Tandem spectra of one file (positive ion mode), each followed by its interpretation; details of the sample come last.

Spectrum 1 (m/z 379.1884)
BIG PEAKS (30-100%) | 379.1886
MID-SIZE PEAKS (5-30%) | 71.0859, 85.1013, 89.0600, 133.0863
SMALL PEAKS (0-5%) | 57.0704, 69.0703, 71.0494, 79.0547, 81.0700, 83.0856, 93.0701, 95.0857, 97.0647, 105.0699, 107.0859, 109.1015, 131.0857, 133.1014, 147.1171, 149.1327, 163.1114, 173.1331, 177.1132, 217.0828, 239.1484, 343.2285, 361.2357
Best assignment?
Best ion formula, uncertain: C22H28NaO4+. RT 5.1 min.
Annotated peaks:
  379.1886: precursor
  217.0828: C11H14NaO3+ loss of C11H14O
  173.1331: C13H17+
  163.1114: C11H15O+
  149.1327: C11H17+
  147.1171: C11H15+
  133.1014: C10H13+
  131.0857: C10H11+
  109.1015: C8H13+
  107.0859: C8H11+
  105.0699: C8H9+
  97.0647: C6H9O+
  95.0857: C7H11+
  93.0701: C7H9+
  85.1013: C6H13+
  83.0856: C6H11+
  81.0700: C6H9+
  79.0547: C6H7+
  71.0859: C5H11+
  71.0494: C4H7O+
  69.0703: C5H9+
  57.0704: C4H9+

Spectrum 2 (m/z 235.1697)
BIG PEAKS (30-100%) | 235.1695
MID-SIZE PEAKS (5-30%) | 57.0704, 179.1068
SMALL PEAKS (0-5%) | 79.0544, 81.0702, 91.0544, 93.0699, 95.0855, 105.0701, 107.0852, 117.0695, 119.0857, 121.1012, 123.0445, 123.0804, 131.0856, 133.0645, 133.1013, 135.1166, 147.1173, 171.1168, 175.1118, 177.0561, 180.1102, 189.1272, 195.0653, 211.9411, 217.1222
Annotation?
[M+H]+ of C15H22O2; a weak lead is 3,5-Ditert-butyl-4-hydroxybenzaldehyde, CC(C)(C)c1cc(C=O)cc(C(C)(C)C)c1O or something close to it. RT 5.2 min.
Ranked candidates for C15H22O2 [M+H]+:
  3,5-Ditert-butyl-4-hydroxybenzaldehyde, CC(C)(C)c1cc(C=O)cc(C(C)(C)C)c1O 40%
  3,5-Di-tert-butylsalicylaldehyde, CC(C)(C)c1cc(C=O)c(O)c(C(C)(C)C)c1 6%
  not listed 54%
Annotated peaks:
  235.1695: precursor
  189.1272: C13H17O+ loss of C2H6O
  179.1068: C11H15O2+ loss of C4H8
  175.1118: C12H15O+ loss of C3H8O
  171.1168: C13H15+ loss of C2H8O2
  147.1173: C11H15+ loss of C4H8O2
  133.1013: C10H13+ loss of C5H10O2
  133.0645: C9H9O+ loss of C6H14O
  131.0856: C10H11+ loss of C5H12O2
  123.0445: C7H7O2+ loss of C8H16
  119.0857: C9H11+ loss of C6H12O2
  117.0695: C9H9+ loss of C6H14O2
  107.0852: C8H11+ loss of C7H12O2
  105.0701: C8H9+ loss of C7H14O2
  95.0855: C7H11+ loss of C8H12O2
  93.0699: C7H9+ loss of C8H14O2
  91.0544: C7H7+ loss of C8H16O2
  81.0702: C6H9+ loss of C9H14O2
  79.0544: C6H7+ loss of C9H16O2
  57.0704: C4H9+ loss of C11H14O2

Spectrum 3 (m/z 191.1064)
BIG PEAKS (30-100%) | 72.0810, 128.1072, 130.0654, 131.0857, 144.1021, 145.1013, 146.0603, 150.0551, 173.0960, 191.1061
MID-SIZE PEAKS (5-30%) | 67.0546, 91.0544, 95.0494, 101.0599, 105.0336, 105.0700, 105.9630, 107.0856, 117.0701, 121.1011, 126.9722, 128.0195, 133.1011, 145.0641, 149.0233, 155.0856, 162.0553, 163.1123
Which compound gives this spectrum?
Composition C12H15O2+; not identified further. A better scan would help confirm this. Some main peaks are unassigned, so the spectrum may be mixed. RT 5.2 min.

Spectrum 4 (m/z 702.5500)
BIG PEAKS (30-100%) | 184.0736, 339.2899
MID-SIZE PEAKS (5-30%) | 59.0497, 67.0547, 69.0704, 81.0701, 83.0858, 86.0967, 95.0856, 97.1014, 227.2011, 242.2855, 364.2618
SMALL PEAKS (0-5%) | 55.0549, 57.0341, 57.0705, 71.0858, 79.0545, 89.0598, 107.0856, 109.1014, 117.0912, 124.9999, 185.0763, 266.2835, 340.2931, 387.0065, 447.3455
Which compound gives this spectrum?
By mass alone: 97.1014 C7H13+, 95.0856 C7H11+, 86.0967 C5H12N+, 83.0858 C6H11+, 81.0701 C6H9+, 69.0704 C5H9+, 67.0547 C5H7+, 59.0497 C3H7O+. RT 5.3 min.

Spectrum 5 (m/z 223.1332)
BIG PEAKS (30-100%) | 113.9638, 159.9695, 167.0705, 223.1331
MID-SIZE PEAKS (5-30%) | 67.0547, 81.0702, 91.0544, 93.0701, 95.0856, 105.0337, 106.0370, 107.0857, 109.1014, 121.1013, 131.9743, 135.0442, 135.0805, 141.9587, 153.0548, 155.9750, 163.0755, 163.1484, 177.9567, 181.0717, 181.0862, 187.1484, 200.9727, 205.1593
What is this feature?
C13H19O3+; most likely C13H18O3 as [M+H]+. No structure assigned. A better scan would help confirm this. RT 5.1 min.
Annotated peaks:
  223.1331: precursor
  181.0862: C10H13O3+ loss of C3H6
  167.0705: C9H11O3+ loss of C4H8
  163.0755: C10H11O2+ loss of C3H8O
  153.0548: C8H9O3+ loss of C5H10
  135.0805: C9H11O+ loss of C4H8O2
  135.0442: C8H7O2+ loss of C5H12O
  121.1013: C9H13+ loss of C4H6O3
  109.1014: C8H13+ loss of C5H6O3
  107.0857: C8H11+ loss of C5H8O3
  105.0337: C7H5O+ loss of C6H14O2
  95.0856: C7H11+ loss of C6H8O3
  93.0701: C7H9+ loss of C6H10O3
  91.0544: C7H7+ loss of C6H12O3
  81.0702: C6H9+ loss of C7H10O3
  67.0547: C5H7+ loss of C8H12O3

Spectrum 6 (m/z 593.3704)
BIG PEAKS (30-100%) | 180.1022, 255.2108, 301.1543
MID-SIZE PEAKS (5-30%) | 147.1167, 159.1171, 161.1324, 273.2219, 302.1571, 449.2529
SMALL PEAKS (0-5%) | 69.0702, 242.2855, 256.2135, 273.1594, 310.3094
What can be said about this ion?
Composition C33H53O9+; not identified further. A better scan would help confirm this. Some main peaks are unassigned, so the spectrum may be mixed. RT 5.4 min.

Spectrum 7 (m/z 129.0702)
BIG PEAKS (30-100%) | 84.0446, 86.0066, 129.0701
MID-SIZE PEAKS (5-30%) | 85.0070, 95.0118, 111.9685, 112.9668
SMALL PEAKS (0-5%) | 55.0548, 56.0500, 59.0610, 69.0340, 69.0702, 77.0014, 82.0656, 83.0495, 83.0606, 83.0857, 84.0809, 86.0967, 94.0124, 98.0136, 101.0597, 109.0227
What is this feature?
Best ion formula, uncertain: C10H9+. RT 5.3 min.

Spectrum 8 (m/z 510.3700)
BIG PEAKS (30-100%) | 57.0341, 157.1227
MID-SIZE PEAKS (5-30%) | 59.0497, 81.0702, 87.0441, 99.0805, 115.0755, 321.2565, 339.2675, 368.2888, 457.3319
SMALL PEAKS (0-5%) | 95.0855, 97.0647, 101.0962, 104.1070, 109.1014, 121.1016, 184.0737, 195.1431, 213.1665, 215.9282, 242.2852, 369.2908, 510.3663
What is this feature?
[M+H]+ of C29H52NO4P; a weak lead is CC(C)CCCC(C)C1CCC2C3CC=C4CC(OP(=O)(O)OCCN)CCC4(C)C3CCC12C or something close to it. A better scan would help confirm this. RT 5.2 min.
Ranked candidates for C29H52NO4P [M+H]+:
  CC(C)CCCC(C)C1CCC2C3CC=C4CC(OP(=O)(O)OCCN)CCC4(C)C3CCC12C 29%
  not listed 71%
Annotated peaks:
  510.3663: precursor
  339.2675: C17H40O4P+ loss of C12H13N
  321.2565: C17H38O3P+ loss of C12H15NO
  99.0805: C6H11O+
  81.0702: C6H9+
  59.0497: C3H7O+
  57.0341: C3H5O+

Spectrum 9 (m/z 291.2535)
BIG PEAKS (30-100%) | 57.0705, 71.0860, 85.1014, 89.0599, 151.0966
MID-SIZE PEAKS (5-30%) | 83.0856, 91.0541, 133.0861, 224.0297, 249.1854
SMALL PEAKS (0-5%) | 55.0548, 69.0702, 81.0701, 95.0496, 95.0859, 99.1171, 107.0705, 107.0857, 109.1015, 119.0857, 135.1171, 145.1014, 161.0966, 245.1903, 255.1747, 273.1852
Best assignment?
[M+H]+ of C16H34O4; probably 2-[2-(2-decoxyethoxy)ethoxy]ethanol, CCCCCCCCCCOCCOCCOCCO or a near isomer. Class: Organooxygen compounds. RT 5.1 min.
Ranked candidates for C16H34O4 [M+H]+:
  2-[2-(2-decoxyethoxy)ethoxy]ethanol, CCCCCCCCCCOCCOCCOCCO 71%
  not listed 29%
Annotated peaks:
  151.0966: C6H15O4+ loss of C10H20
  91.0541: C7H7+
  85.1014: C6H13+
  83.0856: C6H11+
  71.0860: C5H11+
  57.0705: C4H9+

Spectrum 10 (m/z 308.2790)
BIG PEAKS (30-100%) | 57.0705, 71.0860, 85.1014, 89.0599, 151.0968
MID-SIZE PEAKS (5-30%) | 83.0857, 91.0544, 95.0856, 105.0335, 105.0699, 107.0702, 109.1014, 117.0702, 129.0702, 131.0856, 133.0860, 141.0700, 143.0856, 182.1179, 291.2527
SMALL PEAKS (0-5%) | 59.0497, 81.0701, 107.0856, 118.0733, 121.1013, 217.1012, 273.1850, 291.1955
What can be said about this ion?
[M+NH4]+ of C16H34O4; a weak lead is 2-[2-(2-decoxyethoxy)ethoxy]ethanol, CCCCCCCCCCOCCOCCOCCO or something close to it. Class: Organooxygen compounds. RT 5.1 min.
Ranked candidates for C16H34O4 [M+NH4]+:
  2-[2-(2-decoxyethoxy)ethoxy]ethanol, CCCCCCCCCCOCCOCCOCCO 32%
  2-[2-[2-(7-methylnonoxy)ethoxy]ethoxy]ethanol, CCC(C)CCCCCCOCCOCCOCCO 6%
  2-[2-[2-(8-methylnonoxy)ethoxy]ethoxy]ethanol, CC(C)CCCCCCCOCCOCCOCCO 5%
  2-[2-[2-(3-methylnonoxy)ethoxy]ethoxy]ethanol, CCCCCCC(C)CCOCCOCCOCCO 4%
  2-[2-[2-(2-methylnonoxy)ethoxy]ethoxy]ethanol, CCCCCCCC(C)COCCOCCOCCO 3%
  not listed 50%
Annotated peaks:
  291.2527: C16H35O4+ loss of NH3
  151.0968: C6H15O4+ loss of C10H23N
  109.1014: C8H13+ loss of C8H25NO4
  107.0856: C8H11+
  107.0702: C4H11O3+
  105.0699: C8H9+
  95.0856: C7H11+
  91.0544: C7H7+
  85.1014: C6H13+
  83.0857: C6H11+
  81.0701: C6H9+
  71.0860: C5H11+
  59.0497: C3H7O+
  57.0705: C4H9+

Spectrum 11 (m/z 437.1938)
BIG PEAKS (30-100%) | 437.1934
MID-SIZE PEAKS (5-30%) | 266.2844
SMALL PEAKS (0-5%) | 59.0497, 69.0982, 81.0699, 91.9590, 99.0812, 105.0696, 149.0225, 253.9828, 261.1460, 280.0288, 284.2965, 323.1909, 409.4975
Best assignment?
Best ion formula, uncertain: C24H30NaO6+. A better scan would help confirm this. RT 5.2 min.

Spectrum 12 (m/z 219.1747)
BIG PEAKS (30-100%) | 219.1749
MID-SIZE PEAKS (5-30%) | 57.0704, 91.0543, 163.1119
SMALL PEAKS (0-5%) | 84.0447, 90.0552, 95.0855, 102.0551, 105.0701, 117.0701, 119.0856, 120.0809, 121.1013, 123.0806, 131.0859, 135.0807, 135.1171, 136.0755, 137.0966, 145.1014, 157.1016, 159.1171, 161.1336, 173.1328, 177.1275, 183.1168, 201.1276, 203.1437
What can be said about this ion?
C15H23O+; most likely C15H22O as [M+H]+. No structure assigned. RT 5.3 min.
Ranked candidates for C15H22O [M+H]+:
  3,5-Di-tert-butylbenzaldehyde, CC(C)(C)c1cc(C=O)cc(C(C)(C)C)c1 20%
  not listed 80%
Annotated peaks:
  219.1749: precursor
  203.1437: C14H19O+ loss of CH4
  177.1275: C12H17O+ loss of C3H6
  173.1328: C13H17+ loss of C2H6O
  163.1119: C11H15O+ loss of C4H8
  161.1336: C12H17+ loss of C3H6O
  159.1171: C12H15+ loss of C3H8O
  145.1014: C11H13+ loss of C4H10O
  137.0966: C9H13O+ loss of C6H10
  135.1171: C10H15+ loss of C5H8O
  135.0807: C9H11O+ loss of C6H12
  131.0859: C10H11+ loss of C5H12O
  123.0806: C8H11O+ loss of C7H12
  121.1013: C9H13+ loss of C6H10O
  119.0856: C9H11+ loss of C6H12O
  117.0701: C9H9+ loss of C6H14O
  95.0855: C7H11+ loss of C8H12O
  91.0543: C7H7+ loss of C8H16O
  57.0704: C4H9+ loss of C11H14O

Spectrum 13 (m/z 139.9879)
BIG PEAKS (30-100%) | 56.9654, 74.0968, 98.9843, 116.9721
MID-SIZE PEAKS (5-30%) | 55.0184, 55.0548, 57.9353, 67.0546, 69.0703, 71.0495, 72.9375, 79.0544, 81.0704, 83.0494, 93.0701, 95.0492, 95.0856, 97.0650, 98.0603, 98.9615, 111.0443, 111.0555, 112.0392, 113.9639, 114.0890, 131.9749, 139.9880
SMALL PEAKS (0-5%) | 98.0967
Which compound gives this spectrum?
Reads as inorganic or metal-containing ion. A better scan would help confirm this. RT 5.2 min.

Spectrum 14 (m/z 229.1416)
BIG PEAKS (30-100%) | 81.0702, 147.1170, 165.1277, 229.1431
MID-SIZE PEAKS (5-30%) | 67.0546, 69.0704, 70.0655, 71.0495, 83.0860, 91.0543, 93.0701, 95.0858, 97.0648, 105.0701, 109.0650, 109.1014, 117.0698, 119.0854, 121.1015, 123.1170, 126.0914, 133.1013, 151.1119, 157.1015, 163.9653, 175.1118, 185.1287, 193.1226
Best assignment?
By mass alone: 123.1170 C9H15+, 70.0655 C4H8N+. Possible markers: 70.0655 (proline immonium). RT 5.2 min.

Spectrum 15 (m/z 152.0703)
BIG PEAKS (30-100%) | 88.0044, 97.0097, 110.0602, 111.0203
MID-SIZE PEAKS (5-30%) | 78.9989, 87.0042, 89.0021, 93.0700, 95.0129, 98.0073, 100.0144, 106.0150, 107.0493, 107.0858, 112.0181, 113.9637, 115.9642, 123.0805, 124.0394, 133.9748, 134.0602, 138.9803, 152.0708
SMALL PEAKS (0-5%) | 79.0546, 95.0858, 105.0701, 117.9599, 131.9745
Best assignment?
Best ion formula, uncertain: C8H10NO2+. Some main peaks are unassigned, so the spectrum may be mixed. RT 5.2 min.

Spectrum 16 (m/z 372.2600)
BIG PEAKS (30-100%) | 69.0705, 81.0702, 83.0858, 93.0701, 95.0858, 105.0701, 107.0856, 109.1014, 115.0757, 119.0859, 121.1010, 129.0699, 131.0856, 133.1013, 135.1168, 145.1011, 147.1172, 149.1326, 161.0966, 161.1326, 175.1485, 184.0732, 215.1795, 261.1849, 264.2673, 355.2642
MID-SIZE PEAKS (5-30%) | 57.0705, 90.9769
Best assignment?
By mass alone: 161.1326 C12H17+, 149.1326 C11H17+, 147.1172 C11H15+, 145.1011 C11H13+, 135.1168 C10H15+, 133.1013 C10H13+, 131.0856 C10H11+, 129.0699 C10H9+, 121.1010 C9H13+, 119.0859 C9H11+, 115.0757 C6H11O2+, 109.1014 C8H13+, 107.0856 C8H11+, 105.0701 C8H9+, 95.0858 C7H11+, 93.0701 C7H9+, 83.0858 C6H11+, 81.0702 C6H9+, 69.0705 C5H9+, 57.0705 C4H9+. RT 5.4 min.

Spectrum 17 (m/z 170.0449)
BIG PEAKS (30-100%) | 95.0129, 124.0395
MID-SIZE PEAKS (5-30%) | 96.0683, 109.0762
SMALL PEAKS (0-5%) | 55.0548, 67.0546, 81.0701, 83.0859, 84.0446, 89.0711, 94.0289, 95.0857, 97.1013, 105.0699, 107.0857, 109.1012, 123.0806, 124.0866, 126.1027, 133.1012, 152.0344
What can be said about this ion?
Likely N-(2-furoyl)glycine, O=C(O)CNC(=O)c1ccco1 (C7H7NO4, [M+H]+). A better scan would help confirm this. RT 5.2 min.
Ranked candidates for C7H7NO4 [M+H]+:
  N-(2-furoyl)glycine, O=C(O)CNC(=O)c1ccco1 79%
  not listed 21%
Annotated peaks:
  124.0395: C6H6NO2+ loss of CH2O2
  95.0129: C5H3O2+ loss of C2H5NO2

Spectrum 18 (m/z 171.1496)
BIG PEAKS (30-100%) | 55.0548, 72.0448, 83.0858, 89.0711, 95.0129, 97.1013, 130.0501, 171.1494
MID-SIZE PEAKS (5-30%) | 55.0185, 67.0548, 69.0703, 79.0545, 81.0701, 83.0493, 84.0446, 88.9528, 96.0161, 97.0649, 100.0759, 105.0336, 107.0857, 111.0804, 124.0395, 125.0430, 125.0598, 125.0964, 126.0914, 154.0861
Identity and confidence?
Best ion formula, uncertain: C9H19N2O+. RT 5.1 min.
Annotated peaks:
  171.1494: precursor
  126.0914: C7H12NO+ loss of C2H7N
  125.0964: C8H13O+ loss of CH6N2
  111.0804: C7H11O+ loss of C2H8N2
  107.0857: C8H11+ loss of CH8N2O
  100.0759: C5H10NO+ loss of C4H9N
  97.1013: C7H13+ loss of C2H6N2O
  97.0649: C6H9O+ loss of C3H10N2
  89.0711: C3H9N2O+ loss of C6H10
  84.0446: C4H6NO+ loss of C5H13N
  83.0858: C6H11+ loss of C3H8N2O
  83.0493: C5H7O+ loss of C4H12N2
  81.0701: C6H9+ loss of C3H10N2O
  79.0545: C6H7+ loss of C3H12N2O
  72.0448: C3H6NO+ loss of C6H13N
  69.0703: C5H9+ loss of C4H10N2O
  67.0548: C5H7+ loss of C4H12N2O
  55.0548: C4H7+ loss of C5H12N2O
  55.0185: C3H3O+ loss of C6H16N2

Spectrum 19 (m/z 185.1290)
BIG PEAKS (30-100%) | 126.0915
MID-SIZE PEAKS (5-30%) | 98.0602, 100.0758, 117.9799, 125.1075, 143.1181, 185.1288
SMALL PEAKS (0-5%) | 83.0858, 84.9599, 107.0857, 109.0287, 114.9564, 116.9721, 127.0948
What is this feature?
C9H17N2O2+; most likely C9H16N2O2 as [M+H]+. No structure assigned. RT 5.1 min.
Ranked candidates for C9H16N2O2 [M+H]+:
  N-[3-(2-oxopyrrolidin-1-yl)propyl]acetamide, CC(=O)NCCCN1CCCC1=O 43%
  not listed 57%
Annotated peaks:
  185.1288: precursor
  143.1181: C7H15N2O+ loss of C2H2O
  126.0915: C7H12NO+ loss of C2H5NO
  125.1075: C7H13N2+ loss of C2H4O2
  100.0758: C5H10NO+ loss of C4H7NO
  98.0602: C5H8NO+ loss of C4H9NO

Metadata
Sample origin: Homo sapiens
Acquired on: Q Exactive
Study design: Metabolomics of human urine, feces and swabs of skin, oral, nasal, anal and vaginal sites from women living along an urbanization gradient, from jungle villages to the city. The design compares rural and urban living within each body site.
Material: urine
Extract: methanol
Clinical group: healthy
Method: C18 positive ESI, Q Exactive
Project: Amerindians UrbanizationGradient
Keywords: feces, urine, skin, urban
